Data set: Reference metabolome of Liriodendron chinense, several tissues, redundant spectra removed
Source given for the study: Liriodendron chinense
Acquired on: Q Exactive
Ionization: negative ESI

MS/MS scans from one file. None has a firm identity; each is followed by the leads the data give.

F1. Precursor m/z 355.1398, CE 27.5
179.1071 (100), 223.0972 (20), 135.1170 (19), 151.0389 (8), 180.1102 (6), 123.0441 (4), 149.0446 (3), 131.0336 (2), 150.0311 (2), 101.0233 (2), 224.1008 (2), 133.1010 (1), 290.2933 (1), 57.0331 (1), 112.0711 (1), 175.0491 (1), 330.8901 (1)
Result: Neutral losses: C5H8O4 to 223.0972, C6H8O6 to 179.1071.

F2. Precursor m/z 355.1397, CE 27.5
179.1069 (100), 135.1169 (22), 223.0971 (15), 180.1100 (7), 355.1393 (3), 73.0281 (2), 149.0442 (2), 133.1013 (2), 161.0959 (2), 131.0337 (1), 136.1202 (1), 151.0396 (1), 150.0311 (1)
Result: Neutral losses: C5H8O4 to 223.0971, C6H8O6 to 179.1069.

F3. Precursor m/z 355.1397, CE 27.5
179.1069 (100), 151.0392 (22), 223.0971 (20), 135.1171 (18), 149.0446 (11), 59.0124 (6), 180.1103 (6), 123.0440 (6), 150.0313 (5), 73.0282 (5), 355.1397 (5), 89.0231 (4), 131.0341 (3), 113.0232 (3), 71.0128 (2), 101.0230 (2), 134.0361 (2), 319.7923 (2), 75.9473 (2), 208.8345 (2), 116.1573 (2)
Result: Neutral losses: C5H8O4 to 223.0971, C6H8O6 to 179.1069.

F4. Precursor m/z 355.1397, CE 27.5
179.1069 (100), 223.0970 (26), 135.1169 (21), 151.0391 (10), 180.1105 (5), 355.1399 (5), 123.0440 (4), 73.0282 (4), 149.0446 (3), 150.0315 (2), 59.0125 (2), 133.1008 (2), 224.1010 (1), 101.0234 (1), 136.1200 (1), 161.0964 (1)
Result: Neutral losses: C5H8O4 to 223.0970, C6H8O6 to 179.1069.

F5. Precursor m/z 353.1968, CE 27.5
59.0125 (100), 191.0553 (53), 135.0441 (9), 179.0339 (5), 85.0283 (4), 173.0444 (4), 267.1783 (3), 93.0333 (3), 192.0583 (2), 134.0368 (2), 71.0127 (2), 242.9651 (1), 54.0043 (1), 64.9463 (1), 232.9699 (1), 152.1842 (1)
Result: The ion is C19H29O6-.

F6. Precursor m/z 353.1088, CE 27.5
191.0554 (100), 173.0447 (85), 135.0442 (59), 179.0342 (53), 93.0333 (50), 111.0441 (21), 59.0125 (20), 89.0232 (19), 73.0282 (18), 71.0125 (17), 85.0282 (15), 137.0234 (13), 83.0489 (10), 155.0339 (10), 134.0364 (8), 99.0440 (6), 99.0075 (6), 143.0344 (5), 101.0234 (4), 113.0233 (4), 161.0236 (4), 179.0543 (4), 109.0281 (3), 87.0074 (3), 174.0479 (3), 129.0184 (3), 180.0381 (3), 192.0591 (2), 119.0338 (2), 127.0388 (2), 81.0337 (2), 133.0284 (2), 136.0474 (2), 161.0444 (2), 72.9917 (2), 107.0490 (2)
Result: Neutral losses: C6H10O5 to 191.0554, C6H12O6 to 173.0447.

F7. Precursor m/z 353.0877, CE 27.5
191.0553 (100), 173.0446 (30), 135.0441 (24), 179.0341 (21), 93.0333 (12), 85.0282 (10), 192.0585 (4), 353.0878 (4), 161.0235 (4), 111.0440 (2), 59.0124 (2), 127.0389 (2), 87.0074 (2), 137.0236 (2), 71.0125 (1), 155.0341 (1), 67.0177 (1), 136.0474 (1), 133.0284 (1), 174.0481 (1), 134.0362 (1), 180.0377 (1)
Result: Tentative composition C16H17O9-. The call may need more than this one scan.
Annotated peaks: 191.0553 C7H11O6- | 353.0878 precursor

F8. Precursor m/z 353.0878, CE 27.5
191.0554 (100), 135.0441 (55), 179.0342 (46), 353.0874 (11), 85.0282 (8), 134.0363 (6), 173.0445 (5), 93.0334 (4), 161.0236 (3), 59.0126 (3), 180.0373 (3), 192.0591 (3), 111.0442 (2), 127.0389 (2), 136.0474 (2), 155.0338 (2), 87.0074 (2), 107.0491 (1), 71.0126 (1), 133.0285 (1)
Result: Tentatively Chlorogenic Acid, O=C(C=Cc1ccc(O)c(O)c1)OC1CC(O)(C(=O)O)CC(O)C1O (C16H18O9, [M-H]-). The call may need more than this one scan.
Annotated peaks: 179.0342 C9H7O4- | 191.0554 C7H11O6- | 353.0874 precursor
Chance of each structure for C16H18O9 [M-H]-: 53% Chlorogenic Acid, O=C(C=Cc1ccc(O)c(O)c1)OC1CC(O)(C(=O)O)CC(O)C1O | 47% none of these

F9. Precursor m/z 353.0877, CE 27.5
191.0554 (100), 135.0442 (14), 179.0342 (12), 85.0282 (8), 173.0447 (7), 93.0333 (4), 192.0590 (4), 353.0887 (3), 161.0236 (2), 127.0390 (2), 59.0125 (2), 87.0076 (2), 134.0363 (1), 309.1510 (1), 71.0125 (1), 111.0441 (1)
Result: Tentatively Chlorogenic Acid, O=C(C=Cc1ccc(O)c(O)c1)OC1CC(O)(C(=O)O)CC(O)C1O (C16H18O9, [M-H]-). The call may need more than this one scan.
Annotated peaks: 179.0342 C9H7O4- | 191.0554 C7H11O6- | 353.0887 precursor
Chance of each structure for C16H18O9 [M-H]-: 53% Chlorogenic Acid, O=C(C=Cc1ccc(O)c(O)c1)OC1CC(O)(C(=O)O)CC(O)C1O | 47% none of these

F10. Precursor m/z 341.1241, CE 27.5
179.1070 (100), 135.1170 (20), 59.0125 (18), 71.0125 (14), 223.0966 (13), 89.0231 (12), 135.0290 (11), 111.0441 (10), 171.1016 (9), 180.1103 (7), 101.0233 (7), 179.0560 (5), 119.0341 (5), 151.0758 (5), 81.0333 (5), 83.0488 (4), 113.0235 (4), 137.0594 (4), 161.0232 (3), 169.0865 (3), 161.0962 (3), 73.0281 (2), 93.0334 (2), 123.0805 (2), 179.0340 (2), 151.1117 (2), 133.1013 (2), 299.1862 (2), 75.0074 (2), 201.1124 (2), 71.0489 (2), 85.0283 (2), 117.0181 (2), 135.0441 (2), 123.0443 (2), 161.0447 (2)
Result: C16H21O8-; most likely C16H22O8 as [M-H]-. No structure assigned.
Annotated peaks: 119.0341 C4H7O4- | 151.0758 C9H11O2- | 179.0560 C6H11O6- | 179.1070 C11H15O2-

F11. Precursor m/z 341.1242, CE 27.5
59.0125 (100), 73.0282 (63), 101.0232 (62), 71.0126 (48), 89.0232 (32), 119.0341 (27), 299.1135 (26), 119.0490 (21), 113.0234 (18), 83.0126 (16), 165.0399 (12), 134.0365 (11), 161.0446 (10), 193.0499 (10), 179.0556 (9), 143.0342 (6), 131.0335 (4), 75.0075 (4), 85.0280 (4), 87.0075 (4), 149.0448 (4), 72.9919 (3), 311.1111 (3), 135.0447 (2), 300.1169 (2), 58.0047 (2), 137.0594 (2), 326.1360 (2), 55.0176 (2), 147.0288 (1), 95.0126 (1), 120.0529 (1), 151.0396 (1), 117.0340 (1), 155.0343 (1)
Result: Tentative composition C16H21O8-. The call may need more than this one scan.

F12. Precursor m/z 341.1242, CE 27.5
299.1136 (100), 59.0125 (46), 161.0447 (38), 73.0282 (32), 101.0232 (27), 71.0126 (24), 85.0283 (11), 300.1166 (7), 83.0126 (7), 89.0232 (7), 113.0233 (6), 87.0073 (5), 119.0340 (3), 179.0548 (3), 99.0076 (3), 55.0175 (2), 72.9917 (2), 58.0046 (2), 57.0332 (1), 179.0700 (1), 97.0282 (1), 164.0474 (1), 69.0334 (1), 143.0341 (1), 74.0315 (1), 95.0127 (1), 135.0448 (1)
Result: Tentative composition C16H21O8-. The call may need more than this one scan.

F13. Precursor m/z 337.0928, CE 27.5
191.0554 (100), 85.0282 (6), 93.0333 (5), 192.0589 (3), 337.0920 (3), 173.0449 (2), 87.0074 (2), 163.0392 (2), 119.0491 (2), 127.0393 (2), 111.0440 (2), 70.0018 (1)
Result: C16H17O8-; most likely C16H18O8 as [M-H]-. No structure assigned. Likely class: Organooxygen compounds.
Annotated peaks: 191.0554 C7H11O6- | 337.0920 precursor
Chance of each structure for C16H18O8 [M-H]-: 30% O=C(C=Cc1ccc(O)cc1)OC1CC(O)(C(=O)O)CC(O)C1O | 17% O=C(C=Cc1ccc(O)cc1)OC1(C(=O)O)CC(O)C(O)C(O)C1 | 12% O=C(C=Cc1ccc(O)cc1)OC(=O)C1(O)CC(O)C(O)C(O)C1 | 41% none of these

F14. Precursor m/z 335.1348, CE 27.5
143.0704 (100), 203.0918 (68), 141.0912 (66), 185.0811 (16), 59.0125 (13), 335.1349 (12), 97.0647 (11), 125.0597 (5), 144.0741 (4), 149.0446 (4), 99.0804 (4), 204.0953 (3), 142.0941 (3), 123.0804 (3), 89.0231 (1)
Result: C14H23O9-; most likely C14H24O9 as [M-H]-. No structure assigned.

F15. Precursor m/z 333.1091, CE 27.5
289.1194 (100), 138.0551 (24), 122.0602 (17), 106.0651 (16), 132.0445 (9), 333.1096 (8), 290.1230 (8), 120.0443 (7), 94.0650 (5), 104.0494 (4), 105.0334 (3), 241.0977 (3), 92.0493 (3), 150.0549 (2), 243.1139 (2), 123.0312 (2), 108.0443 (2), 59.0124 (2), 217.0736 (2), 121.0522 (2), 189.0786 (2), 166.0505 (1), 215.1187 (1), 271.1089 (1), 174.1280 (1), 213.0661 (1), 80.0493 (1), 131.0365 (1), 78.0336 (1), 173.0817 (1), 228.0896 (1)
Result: Neutral losses: CO2 to 289.1194. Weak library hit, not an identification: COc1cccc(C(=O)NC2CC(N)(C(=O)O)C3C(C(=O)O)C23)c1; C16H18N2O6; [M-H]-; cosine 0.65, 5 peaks.

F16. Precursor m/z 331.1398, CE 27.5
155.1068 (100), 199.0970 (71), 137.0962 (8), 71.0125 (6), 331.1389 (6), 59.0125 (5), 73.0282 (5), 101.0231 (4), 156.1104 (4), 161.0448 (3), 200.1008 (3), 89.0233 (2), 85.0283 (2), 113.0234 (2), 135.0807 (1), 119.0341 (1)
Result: Neutral losses: C5H8O4 to 199.0970, C6H8O6 to 155.1068.
